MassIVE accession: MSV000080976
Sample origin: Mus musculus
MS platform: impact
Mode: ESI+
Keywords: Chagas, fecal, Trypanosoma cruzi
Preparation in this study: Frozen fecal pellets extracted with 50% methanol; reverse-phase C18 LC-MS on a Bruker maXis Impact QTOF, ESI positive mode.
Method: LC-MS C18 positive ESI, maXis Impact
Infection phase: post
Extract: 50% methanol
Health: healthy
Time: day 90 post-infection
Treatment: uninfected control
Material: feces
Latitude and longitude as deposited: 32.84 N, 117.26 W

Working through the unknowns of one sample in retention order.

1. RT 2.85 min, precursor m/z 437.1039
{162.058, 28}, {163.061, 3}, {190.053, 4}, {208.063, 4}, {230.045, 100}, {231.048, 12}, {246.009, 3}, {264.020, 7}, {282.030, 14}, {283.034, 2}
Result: Formula candidates: C19H21N2O8S+ 0.13. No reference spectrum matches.

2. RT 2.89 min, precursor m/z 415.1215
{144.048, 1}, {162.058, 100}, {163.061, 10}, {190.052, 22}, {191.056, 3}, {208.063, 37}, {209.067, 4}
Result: Formula candidates: C14H27N2O8S2+ 0.08. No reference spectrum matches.

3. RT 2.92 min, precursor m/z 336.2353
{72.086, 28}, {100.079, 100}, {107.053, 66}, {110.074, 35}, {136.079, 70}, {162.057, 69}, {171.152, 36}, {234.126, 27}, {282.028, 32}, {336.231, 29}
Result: No formula scored well. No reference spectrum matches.

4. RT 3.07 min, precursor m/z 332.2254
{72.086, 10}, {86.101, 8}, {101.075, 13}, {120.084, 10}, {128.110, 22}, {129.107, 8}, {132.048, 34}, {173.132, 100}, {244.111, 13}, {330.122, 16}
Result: Ion formula probably C20H30NO3+. This spectrum alone may not be enough to confirm it.

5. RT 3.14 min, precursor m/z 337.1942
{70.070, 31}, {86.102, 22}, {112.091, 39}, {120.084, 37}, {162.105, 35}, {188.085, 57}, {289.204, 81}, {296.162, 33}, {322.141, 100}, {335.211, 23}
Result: Likely calcium adduct ion: CaC14H35NO3S+.

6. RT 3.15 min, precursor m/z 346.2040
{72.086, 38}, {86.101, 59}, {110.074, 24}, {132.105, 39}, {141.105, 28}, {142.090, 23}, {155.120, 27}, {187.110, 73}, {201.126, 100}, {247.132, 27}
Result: No formula scored well. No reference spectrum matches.

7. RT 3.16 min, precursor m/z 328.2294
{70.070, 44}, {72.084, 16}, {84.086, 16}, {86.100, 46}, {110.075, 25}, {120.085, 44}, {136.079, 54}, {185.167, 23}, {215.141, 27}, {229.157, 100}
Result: Ion formula probably C21H30NO2+. This spectrum alone may not be enough to confirm it. Much of the strong signal is not assigned to this ion.

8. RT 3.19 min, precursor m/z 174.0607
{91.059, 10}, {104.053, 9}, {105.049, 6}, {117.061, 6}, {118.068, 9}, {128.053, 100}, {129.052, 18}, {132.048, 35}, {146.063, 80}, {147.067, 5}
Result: Formula candidates: C7H12NO2S+ 0.65. Under C7H12NO2S+: fragments: 146.063 C6H12NOS+, 132.048 C5H10NOS+, 128.053 C6H10NS+, 118.068 C5H12NS+, 104.053 C4H10NS+, 91.059 C4H11S+. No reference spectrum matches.

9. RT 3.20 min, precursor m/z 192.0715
{91.058, 2}, {104.053, 2}, {118.068, 6} (C5H12NS+ (C2H2O3 lost)), {128.053, 54} (C6H10NS+ (CH2O2 + H2O lost)), {129.053, 5}, {132.048, 20} (C5H10NOS+ (C2H4O2 lost)), {133.051, 1}, {146.063, 100} (C6H12NOS+ (CH2O2 lost)), {147.066, 6}
Result: Ion formula probably C7H14NO3S+. A better scan would help confirm this.
Candidates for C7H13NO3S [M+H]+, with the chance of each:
N-acetyl-dl-methionine, CSCCC(NC(C)=O)C(=O)O: 0.33
CC(=O)CNC(CCS)C(=O)O: 0.03
other: 0.64

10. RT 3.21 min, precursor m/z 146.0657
{77.043, 3}, {91.058, 16} (C4H11S+ (C2HNO lost)), {101.042, 4}, {105.048, 8}, {117.061, 9}, {118.068, 6} (C5H12NS+ (CO lost)), {128.053, 100} (C6H10NS+ (H2O lost)), {129.050, 33}, {130.046, 5}, {146.063, 31} (precursor)
Result: C6H12NOS+; most likely C6H11NOS as [M+H]+. No structure assigned.

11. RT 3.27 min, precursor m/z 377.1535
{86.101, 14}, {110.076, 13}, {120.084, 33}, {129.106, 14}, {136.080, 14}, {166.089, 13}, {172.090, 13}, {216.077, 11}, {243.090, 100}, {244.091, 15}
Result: Formula candidates: C19H25N2O4S+ 0.11. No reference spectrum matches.

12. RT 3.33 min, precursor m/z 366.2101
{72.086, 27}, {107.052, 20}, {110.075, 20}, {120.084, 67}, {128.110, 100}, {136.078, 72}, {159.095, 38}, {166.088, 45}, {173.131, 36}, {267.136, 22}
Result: No formula scored well. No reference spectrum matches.

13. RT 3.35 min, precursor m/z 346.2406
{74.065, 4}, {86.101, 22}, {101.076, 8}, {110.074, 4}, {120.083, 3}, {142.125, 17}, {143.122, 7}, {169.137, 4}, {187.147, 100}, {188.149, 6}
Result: Ion formula probably C21H32NO3+. A better scan would help confirm this.

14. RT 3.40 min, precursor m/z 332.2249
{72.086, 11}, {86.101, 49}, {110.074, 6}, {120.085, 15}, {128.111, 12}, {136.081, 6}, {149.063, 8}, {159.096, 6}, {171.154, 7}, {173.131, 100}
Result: Ion formula probably C20H30NO3+. This spectrum alone may not be enough to confirm it.

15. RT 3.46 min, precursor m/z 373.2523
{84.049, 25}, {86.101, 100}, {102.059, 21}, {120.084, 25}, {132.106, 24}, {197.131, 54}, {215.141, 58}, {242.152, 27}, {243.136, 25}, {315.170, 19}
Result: No formula scored well. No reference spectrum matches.

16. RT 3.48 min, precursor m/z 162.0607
{89.043, 17} (C4H9S+ (C2H3NO2 lost)), {92.054, 2} (C3H10NS+ (C3H2O2 lost)), {94.069, 2}, {116.053, 48} (C5H10NS+ (CH2O2 lost)), {117.057, 2}, {120.047, 6} (C4H10NOS+ (C2H2O lost)), {129.047, 2}, {134.063, 4} (C5H12NOS+ (CO lost)), {144.048, 25} (C6H10NOS+ (H2O lost)), {162.058, 100} (precursor)
Result: C6H12NO2S+; most likely C6H11NO2S as [M+H]+. No structure assigned.

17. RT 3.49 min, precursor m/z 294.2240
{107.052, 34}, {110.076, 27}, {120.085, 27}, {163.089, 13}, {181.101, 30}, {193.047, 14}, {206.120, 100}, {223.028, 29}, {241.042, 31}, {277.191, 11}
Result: No formula scored well. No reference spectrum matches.

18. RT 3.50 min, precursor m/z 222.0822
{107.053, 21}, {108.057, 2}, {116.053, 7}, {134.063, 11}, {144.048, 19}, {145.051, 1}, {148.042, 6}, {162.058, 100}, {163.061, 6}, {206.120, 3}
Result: Formula candidates: C8H16NO4S+ 0.39. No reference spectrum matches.

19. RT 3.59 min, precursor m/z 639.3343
{116.074, 41}, {120.084, 35}, {263.142, 100} (C14H19N2O3+), {265.157, 52} (C14H21N2O3+), {279.136, 22} (C14H19N2O4+), {293.151, 53} (C15H21N2O4+), {295.167, 86} (C15H23N2O4+), {313.177, 38} (C15H25N2O5+), {323.162, 54} (C16H23N2O5+), {440.219, 39}
Result: Ion formula probably C30H47N4O11+.
Candidates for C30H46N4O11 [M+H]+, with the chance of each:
CC(C)CC(NC(=O)C(NCC(=O)C(O)C(O)C(O)CO)C(C)O)C(=O)NC(Cc1ccccc1)C(=O)N1CCCC1C(=O)O (in silico): 0.14
other: 0.86

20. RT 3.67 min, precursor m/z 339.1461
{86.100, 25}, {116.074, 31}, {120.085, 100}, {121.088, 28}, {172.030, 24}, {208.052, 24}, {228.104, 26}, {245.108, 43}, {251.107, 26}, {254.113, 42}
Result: No formula scored well. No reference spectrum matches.

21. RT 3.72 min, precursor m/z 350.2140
{86.101, 52}, {110.075, 6}, {120.085, 100} (C5H14NS+), {121.087, 6}, {130.069, 8} (C6H12NS+), {146.064, 6} (C6H12NOS+), {157.137, 53}, {159.095, 6}, {166.089, 16} (C9H12NO2+), {188.073, 9} (C11H10NO2+)
Result: Ion formula probably C20H32NO2S+. A better scan would help confirm this.

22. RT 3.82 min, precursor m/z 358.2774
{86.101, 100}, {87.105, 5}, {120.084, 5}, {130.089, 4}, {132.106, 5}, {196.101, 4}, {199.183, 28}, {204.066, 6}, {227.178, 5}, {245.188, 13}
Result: Ion formula probably C20H40NO2S+. This spectrum alone may not be enough to confirm it. Much of the strong signal is not assigned to this ion.

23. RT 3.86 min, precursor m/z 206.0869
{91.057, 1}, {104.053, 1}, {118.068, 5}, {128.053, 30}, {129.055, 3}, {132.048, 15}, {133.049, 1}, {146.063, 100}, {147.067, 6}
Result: Formula candidates: C8H16NO3S+ 0.65. Under C8H16NO3S+: fragment formulas: 146.063 C6H12NOS+, 132.048 C5H10NOS+, 128.053 C6H10NS+, 118.068 C5H12NS+. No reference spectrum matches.

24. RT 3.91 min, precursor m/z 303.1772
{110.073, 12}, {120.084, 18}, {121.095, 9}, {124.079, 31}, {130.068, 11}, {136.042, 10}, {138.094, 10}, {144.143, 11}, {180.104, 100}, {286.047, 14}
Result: No formula scored well. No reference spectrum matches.

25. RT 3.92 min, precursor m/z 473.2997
{86.101, 70}, {116.075, 40}, {120.084, 76}, {183.117, 25} (C14H15+), {187.147, 100} (C9H19N2O2+), {200.141, 87} (C9H18N3O2+), {215.142, 33} (C10H19N2O3+), {228.138, 25}, {229.155, 25} (C11H21N2O3+), {263.141, 48}
Result: C22H41N4O7+; most likely C22H40N4O7 as [M+H]+. No structure assigned. A better scan would help confirm this.

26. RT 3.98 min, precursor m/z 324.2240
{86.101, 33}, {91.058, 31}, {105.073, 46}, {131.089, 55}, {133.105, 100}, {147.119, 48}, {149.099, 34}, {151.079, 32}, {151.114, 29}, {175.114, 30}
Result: No formula scored well. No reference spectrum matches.

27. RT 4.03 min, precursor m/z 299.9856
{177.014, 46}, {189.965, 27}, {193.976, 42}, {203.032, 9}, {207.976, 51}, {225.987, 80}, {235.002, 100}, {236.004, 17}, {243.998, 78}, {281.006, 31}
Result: Likely metal adduct ion.

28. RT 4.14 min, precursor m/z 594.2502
{126.025, 18}, {208.067, 23} (C7H14NO4S+), {227.145, 14} (C16H19O+), {335.239, 81} (C24H31O+), {336.243, 21}, {353.249, 20} (C24H33O2+), {460.253, 62}, {461.256, 20}, {478.264, 100}, {479.266, 31}
Result: C26H44NO10S2+; most likely C26H43NO10S2 as [M+H]+. No structure assigned.

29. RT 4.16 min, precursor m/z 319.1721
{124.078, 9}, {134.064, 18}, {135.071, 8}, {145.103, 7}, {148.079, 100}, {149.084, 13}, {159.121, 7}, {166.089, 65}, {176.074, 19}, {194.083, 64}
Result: No formula scored well. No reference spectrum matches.

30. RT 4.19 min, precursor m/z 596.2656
{126.025, 15}, {208.066, 12} (C7H14NO4S+), {227.145, 12} (C16H19O+), {319.244, 14} (C24H31+), {337.254, 46} (C24H33O+), {338.257, 12}, {462.268, 100}, {463.272, 31}, {464.268, 7}, {480.278, 9}
Result: Tentatively 3-Sulfocholyltaurine, CC(CCC(=O)NCCS(=O)(=O)O)C1CCC2C3C(O)CC4CC(OS(=O)(=O)O)CCC4(C)C3CC(O)C12C or a related isomer (C26H45NO10S2, [M+H]+). Class: Steroids and steroid derivatives.
Candidates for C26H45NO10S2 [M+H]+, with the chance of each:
3-Sulfocholyltaurine, CC(CCC(=O)NCCS(=O)(=O)O)C1CCC2C3C(O)CC4CC(OS(=O)(=O)O)CCC4(C)C3CC(O)C12C: 0.40
CC(CCC(=O)NCCS(=O)(=O)O)C1CCC2C3C(OS(=O)(=O)O)CC4CC(O)CCC4(C)C3CC(O)C12C: 0.13
CC(CCC(=O)NCCS(=O)(=O)O)C1CCC2C3C(OS(=O)(=O)O)C(O)C4CC(O)CCC4(C)C3CCC12C: 0.06
other: 0.41

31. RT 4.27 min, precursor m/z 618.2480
{148.007, 90} (C4H6NO3S+), {395.257, 65}, {462.266, 21}, {484.250, 79}, {485.254, 28}, {502.261, 100}, {503.262, 28}, {520.270, 97}, {521.272, 32}, {536.241, 21} (C24H42NO8S2+ (C2H3NaO2 lost))
Result: Tentatively 3-Sulfocholyltaurine, CC(CCC(=O)NCCS(=O)(=O)O)C1CCC2C3C(O)CC4CC(OS(=O)(=O)O)CCC4(C)C3CC(O)C12C or a related isomer (C26H45NO10S2, [M+Na]+).
Candidates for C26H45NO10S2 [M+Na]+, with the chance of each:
3-Sulfocholyltaurine, CC(CCC(=O)NCCS(=O)(=O)O)C1CCC2C3C(O)CC4CC(OS(=O)(=O)O)CCC4(C)C3CC(O)C12C: 0.13
CC(CCC(=O)NCCS(=O)(=O)O)C1CCC2C3C(OS(=O)(=O)O)CC4CC(O)CCC4(C)C3CC(O)C12C: 0.09
CC(CCC(=O)NCCS(=O)(=O)O)C1CCC2C3C(OS(=O)(=O)O)C(O)C4CC(O)CCC4(C)C3CCC12C: 0.07
other: 0.71

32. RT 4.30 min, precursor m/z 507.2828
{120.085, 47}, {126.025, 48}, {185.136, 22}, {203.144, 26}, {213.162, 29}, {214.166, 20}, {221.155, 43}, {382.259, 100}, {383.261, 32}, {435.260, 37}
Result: No formula scored well. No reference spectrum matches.

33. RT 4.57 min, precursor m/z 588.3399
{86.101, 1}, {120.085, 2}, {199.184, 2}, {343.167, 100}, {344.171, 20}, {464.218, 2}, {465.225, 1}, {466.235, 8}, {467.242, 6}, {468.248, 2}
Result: Formula candidates: C29H50NO11+ 0.27. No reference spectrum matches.

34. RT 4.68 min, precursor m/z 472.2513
{131.074, 9}, {247.086, 8}, {287.140, 11} (C16H19N2O3+), {344.150, 11} (C19H22NO5+), {345.145, 100} (C18H21N2O5+), {346.148, 20}, {347.159, 14} (C18H23N2O5+), {351.185, 14}, {369.195, 10}, {470.314, 6}
Result: Ion formula probably C25H34N3O6+. A better scan would help confirm this.
